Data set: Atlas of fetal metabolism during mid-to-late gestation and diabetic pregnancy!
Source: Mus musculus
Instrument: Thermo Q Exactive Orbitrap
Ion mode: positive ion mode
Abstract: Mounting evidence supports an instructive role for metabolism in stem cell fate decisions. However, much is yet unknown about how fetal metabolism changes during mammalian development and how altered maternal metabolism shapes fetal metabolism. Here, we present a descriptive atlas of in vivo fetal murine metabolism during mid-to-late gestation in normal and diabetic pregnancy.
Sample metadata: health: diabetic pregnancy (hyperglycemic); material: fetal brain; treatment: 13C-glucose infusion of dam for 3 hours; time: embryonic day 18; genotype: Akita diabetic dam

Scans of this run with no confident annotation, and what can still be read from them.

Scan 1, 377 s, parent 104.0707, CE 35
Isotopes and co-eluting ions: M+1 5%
57.0342: 6 <C3H5O+> | 58.0658: 100 <C3H8N+> | 86.0604: 33 <C4H8NO+> | 104.0708: 30 <C4H10NO2+ precursor>
Likely 3-aminoisobutanoic acid, CC(CN)C(=O)O (C4H9NO2, [M+H]+).
Possible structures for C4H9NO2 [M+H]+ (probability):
3-aminoisobutanoic acid, CC(CN)C(=O)O 0.70
something else 0.30

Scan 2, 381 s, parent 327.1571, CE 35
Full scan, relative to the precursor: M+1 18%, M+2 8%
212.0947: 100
Tentative formulas, best first: C12H27N2O6S+ (76% of fragment height).

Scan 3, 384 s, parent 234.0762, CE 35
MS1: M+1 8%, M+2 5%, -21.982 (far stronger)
112.0733: 17 <C4H11NNaO+> | 144.9926: 100 <C3H6NaO3S+> | 155.0705: 5 | 163.0033: 5 <C3H8NaO4S+> | 173.0813: 6 | 217.1075: 4 | 234.0759: 31 <C7H17NNaO4S+ precursor>
Ion C7H17NNaO4S+, likely [M+Na]+ of C7H17NO4S; structure open.
Possible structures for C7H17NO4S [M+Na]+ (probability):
C[N+](C)(CCO)CCCS(=O)(=O)[O-] 0.32
something else 0.68

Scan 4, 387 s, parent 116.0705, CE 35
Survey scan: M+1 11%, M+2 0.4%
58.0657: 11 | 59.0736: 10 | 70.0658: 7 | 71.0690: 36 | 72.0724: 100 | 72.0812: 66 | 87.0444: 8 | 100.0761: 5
Tentative composition C5H10NO2+. Some main peaks are unassigned, so the spectrum may be mixed.

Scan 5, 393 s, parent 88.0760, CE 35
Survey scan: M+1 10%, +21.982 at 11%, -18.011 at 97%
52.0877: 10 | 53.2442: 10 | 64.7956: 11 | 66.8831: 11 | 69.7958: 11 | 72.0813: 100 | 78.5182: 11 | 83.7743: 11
Composition C4H10NO+; not identified further. A better scan would help confirm this.

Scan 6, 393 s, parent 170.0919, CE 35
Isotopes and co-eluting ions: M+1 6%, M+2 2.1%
96.0684: 2 | 109.0761: 15 <C6H9N2+> | 124.0868: 100 <C6H10N3+> | 170.0929: 36 <C7H12N3O2+ precursor>
Likely 1-Methyl-L-histidine, Cn1cnc(CC(N)C(=O)O)c1 (C7H11N3O2, [M+H]+).
Possible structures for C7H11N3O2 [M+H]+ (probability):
1-Methyl-L-histidine, Cn1cnc(CC(N)C(=O)O)c1 0.79
3-methylhistidine, Cn1cncc1CC(N)C(=O)O 0.04
something else 0.17

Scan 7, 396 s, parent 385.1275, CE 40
88.0221: 35 <C3H6NS+> | 103.8689: 7 | 134.0268: 100 <C4H8NO2S+ (*SCCC(N)C(=O)O)> | 136.0614: 90 | 138.0552: 11 <C7H8NO2+> | 139.0587: 11 | 209.9641: 7 | 236.2970: 6 | 290.1723: 9
Likely S-adenosylhomocysteine, Nc1ncnc2c1ncn2C1OC(CSCCC(N)C(=O)O)C(O)C1O (C14H20N6O5S, [M+H]+).
Possible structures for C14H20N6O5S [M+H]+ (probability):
S-adenosylhomocysteine, Nc1ncnc2c1ncn2C1OC(CSCCC(N)C(=O)O)C(O)C1O 0.89
something else 0.11

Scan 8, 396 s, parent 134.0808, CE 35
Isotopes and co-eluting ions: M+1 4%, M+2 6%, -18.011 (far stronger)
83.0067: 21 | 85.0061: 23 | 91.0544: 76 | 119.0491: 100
Composition C5H12NO3+; not identified further. Some main peaks are unassigned, so the spectrum may be mixed.
